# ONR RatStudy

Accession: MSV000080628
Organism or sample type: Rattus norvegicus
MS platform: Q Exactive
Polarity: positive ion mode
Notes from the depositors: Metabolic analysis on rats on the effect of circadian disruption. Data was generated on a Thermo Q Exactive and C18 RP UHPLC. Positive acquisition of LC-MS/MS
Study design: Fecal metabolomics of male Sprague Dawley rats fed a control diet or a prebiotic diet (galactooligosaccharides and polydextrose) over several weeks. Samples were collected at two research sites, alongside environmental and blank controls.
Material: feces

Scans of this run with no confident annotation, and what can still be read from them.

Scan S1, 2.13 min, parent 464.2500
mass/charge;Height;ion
60.0450;5;C2H6NO+
70.0655;71;C4H8N+
72.0811;44;C4H10N+
74.0604;7;C3H8NO+
84.0446;12;C4H6NO+
84.0809;17;C5H10N+
86.0965;100;C5H12N+
87.0555;5;C3H7N2O+
101.0711;6;C4H9N2O+
104.0528;8;
110.0714;10;C5H8N3+
113.0711;10;C5H9N2O+
120.0807;30;C8H10N+
129.1023;20;C6H13N2O+
136.0758;12;C8H10NO+
143.1180;17;C7H15N2O+
157.1338;23;C8H17N2O+
166.0858;6;C9H12NO2+
171.1131;10;C8H15N2O2+
185.1289;13;C9H17N2O2+
185.1651;5;C10H21N2O+
189.1233;7;C8H17N2O3+
205.0973;32;C11H13N2O2+
229.1547;9;C11H21N2O3+
276.1337;19;C14H18N3O3+ (C8H16N2O3 lost)
279.1339;25;C14H19N2O4+ (C8H15N3O2 lost)
280.1350;7;
361.2233;5;C19H29N4O3+ (C3H5NO3 lost)
What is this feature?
Tentative composition C22H34N5O6+. Another ion of the same compound would help confirm this.

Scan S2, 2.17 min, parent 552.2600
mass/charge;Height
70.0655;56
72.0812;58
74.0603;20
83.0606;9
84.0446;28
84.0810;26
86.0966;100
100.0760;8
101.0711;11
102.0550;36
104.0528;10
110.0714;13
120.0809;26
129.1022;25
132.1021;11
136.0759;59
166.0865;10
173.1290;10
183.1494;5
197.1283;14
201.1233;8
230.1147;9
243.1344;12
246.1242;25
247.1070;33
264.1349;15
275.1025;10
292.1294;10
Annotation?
Low-mass fragments fit 120.0809 C8H10N+, 102.0550 C4H8NO2+, 101.0711 C4H9N2O+, 100.0760 C5H10NO+, 86.0966 C5H12N+, 84.0810 C5H10N+, 84.0446 C4H6NO+, 83.0606 C4H7N2+, 74.0603 C3H8NO+, 72.0812 C4H10N+, 70.0655 C4H8N+. No confident formula. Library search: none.

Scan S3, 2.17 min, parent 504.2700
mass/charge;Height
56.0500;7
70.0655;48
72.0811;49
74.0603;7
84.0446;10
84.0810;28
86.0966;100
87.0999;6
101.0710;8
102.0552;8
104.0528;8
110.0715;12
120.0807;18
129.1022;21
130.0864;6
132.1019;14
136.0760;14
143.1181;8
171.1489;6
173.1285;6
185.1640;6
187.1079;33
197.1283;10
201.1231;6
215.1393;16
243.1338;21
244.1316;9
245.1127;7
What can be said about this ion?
Low-mass fragments fit 136.0760 C8H10NO+, 120.0807 C8H10N+, 102.0552 C4H8NO2+, 101.0710 C4H9N2O+, 86.0966 C5H12N+, 84.0810 C5H10N+, 84.0446 C4H6NO+, 74.0603 C3H8NO+, 72.0811 C4H10N+, 70.0655 C4H8N+, 56.0500 C3H6N+. Candidate ion formulas, none certain: C26H38N3O7+ 0.10. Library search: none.

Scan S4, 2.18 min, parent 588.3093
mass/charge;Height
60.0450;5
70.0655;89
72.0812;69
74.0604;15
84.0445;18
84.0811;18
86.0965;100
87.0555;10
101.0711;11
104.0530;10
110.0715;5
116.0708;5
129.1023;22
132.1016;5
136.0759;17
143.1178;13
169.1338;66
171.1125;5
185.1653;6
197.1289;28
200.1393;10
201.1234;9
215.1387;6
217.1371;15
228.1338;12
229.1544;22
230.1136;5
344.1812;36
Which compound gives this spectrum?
Low-mass fragments fit 116.0708 C5H10NO2+, 101.0711 C4H9N2O+, 87.0555 C3H7N2O+, 86.0965 C5H12N+, 84.0811 C5H10N+, 84.0445 C4H6NO+, 74.0604 C3H8NO+, 72.0812 C4H10N+, 70.0655 C4H8N+, 60.0450 C2H6NO+. No confident formula. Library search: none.

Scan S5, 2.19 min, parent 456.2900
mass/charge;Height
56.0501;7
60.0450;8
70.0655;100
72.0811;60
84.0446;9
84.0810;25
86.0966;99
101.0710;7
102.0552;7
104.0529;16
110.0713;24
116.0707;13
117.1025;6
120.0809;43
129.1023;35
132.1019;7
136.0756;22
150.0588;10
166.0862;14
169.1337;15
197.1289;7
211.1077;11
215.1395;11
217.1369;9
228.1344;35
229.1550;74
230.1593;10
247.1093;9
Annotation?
Low-mass fragments fit 120.0809 C8H10N+, 117.1025 C5H13N2O+, 116.0707 C5H10NO2+, 102.0552 C4H8NO2+, 101.0710 C4H9N2O+, 86.0966 C5H12N+, 84.0810 C5H10N+, 84.0446 C4H6NO+, 72.0811 C4H10N+, 70.0655 C4H8N+, 60.0450 C2H6NO+, 56.0501 C3H6N+. No confident formula. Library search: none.

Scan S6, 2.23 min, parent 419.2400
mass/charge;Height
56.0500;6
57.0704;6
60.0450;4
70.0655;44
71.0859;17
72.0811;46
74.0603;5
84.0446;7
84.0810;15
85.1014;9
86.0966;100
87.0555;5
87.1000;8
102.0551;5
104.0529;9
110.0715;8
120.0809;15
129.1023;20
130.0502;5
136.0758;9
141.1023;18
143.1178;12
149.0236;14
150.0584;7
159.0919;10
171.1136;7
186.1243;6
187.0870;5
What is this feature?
Low-mass fragments fit 159.0919 C10H11N2+, 130.0502 C5H8NO3+, 120.0809 C8H10N+, 86.0966 C5H12N+, 85.1014 C6H13+, 84.0810 C5H10N+, 84.0446 C4H6NO+, 74.0603 C3H8NO+, 72.0811 C4H10N+, 71.0859 C5H11+, 70.0655 C4H8N+, 57.0704 C4H9+, 56.0500 C3H6N+. Candidate ion formulas, none certain: C20H31N6O4+ 0.09. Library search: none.

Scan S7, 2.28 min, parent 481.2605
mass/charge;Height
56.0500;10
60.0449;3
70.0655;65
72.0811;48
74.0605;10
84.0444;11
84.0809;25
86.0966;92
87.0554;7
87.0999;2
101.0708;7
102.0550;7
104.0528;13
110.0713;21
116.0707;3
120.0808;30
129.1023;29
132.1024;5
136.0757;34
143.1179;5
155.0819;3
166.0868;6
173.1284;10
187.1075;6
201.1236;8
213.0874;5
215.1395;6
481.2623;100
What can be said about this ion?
Low-mass fragments fit 132.1024 C6H14NO2+, 120.0808 C8H10N+, 102.0550 C4H8NO2+, 101.0708 C4H9N2O+, 87.0554 C3H7N2O+, 86.0966 C5H12N+, 84.0809 C5H10N+, 84.0444 C4H6NO+, 74.0605 C3H8NO+, 72.0811 C4H10N+, 70.0655 C4H8N+, 56.0500 C3H6N+. No confident formula. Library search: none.

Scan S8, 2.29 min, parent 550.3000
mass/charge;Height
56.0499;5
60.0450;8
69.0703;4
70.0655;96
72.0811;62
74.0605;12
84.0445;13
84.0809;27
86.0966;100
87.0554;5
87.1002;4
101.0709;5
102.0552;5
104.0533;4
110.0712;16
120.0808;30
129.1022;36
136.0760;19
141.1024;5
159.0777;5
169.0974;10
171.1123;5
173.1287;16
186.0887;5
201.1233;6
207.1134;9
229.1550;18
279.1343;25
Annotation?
Low-mass fragments fit 136.0760 C8H10NO+, 120.0808 C8H10N+, 110.0712 C5H8N3+, 102.0552 C4H8NO2+, 101.0709 C4H9N2O+, 87.0554 C3H7N2O+, 86.0966 C5H12N+, 84.0809 C5H10N+, 84.0445 C4H6NO+, 74.0605 C3H8NO+, 72.0811 C4H10N+, 70.0655 C4H8N+, 60.0450 C2H6NO+. No confident formula. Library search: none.
